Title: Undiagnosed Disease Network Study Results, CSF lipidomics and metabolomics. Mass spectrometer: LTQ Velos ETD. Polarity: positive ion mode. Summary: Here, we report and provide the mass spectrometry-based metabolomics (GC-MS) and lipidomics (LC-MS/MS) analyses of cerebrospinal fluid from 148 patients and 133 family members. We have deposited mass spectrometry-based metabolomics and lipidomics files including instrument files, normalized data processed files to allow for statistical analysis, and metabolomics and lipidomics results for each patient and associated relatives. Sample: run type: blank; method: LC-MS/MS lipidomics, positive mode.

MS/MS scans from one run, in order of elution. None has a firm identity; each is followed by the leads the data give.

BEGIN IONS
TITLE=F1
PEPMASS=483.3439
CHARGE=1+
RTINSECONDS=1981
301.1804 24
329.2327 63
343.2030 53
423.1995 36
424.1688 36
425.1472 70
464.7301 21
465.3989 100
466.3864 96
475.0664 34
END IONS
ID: Ion formula probably C29H48NaO4+. This ion alone may not settle the call.

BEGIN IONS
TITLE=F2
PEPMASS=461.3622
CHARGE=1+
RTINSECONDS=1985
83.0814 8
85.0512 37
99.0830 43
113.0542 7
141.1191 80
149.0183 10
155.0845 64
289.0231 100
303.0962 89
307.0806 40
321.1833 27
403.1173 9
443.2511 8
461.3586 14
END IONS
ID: Ion formula probably C29H49O4+. This ion alone may not settle the call. Much of the strong signal is not assigned to this ion.

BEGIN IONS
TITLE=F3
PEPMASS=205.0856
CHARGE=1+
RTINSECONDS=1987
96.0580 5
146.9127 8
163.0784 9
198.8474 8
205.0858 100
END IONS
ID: The ion is C12H13O3+. This scan alone may not settle the call.

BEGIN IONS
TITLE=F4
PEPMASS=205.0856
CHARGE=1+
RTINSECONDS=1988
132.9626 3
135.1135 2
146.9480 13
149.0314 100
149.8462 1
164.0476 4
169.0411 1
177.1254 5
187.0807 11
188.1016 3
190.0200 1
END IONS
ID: Ion formula probably C12H13O3+. This scan alone may not settle the call. Much of the strong signal is not assigned to this ion.

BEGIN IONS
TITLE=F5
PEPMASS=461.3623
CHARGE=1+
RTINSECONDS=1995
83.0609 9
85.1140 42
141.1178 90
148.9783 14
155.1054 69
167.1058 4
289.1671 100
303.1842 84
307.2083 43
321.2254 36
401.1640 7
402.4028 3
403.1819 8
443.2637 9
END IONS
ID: Ion formula probably C29H49O4+. This ion alone may not settle the call. Much of the strong signal is not assigned to this ion.

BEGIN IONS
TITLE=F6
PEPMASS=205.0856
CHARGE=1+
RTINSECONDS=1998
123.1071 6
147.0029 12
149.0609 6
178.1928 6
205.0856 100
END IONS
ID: Ion formula probably C12H13O3+. This scan alone may not settle the call.

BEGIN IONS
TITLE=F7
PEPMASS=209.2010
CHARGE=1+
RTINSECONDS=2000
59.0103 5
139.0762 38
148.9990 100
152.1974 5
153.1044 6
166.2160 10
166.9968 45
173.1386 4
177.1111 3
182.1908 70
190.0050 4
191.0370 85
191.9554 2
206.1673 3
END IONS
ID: Ion formula probably C13H25N2+. This scan alone may not settle the call. Much of the strong signal is not assigned to this ion.

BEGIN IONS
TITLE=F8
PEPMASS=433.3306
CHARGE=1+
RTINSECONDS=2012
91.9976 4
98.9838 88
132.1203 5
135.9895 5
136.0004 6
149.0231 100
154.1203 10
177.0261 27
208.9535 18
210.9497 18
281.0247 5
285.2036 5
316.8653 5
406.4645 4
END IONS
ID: Ion formula probably C27H45O4+.

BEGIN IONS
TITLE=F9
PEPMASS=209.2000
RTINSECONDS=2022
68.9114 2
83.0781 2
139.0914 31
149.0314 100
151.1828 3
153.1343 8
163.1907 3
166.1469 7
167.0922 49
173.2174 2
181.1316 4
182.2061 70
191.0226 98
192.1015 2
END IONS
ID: Reads as siloxane background ion. This scan alone may not settle the call.

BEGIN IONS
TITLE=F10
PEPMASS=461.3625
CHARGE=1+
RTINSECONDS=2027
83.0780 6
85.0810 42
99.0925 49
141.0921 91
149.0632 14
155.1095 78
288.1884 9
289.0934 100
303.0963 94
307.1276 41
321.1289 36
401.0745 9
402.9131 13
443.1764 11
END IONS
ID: Ion formula probably C29H49O4+. This ion alone may not settle the call. Much of the strong signal is not assigned to this ion.

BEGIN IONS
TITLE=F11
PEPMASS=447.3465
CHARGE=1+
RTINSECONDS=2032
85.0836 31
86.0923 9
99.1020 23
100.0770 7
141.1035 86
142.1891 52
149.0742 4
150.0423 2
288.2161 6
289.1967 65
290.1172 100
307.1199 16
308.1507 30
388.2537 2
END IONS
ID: Ion formula probably C28H47O4+. This scan alone may not settle the call. Much of the strong signal is not assigned to this ion.

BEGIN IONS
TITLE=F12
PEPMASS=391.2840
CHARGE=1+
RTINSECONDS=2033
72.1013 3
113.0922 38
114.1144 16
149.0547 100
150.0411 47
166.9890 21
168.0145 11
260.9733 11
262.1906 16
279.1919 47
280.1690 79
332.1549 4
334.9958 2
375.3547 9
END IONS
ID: Ion formula probably C24H39O4+. Much of the strong signal is not assigned to this ion.
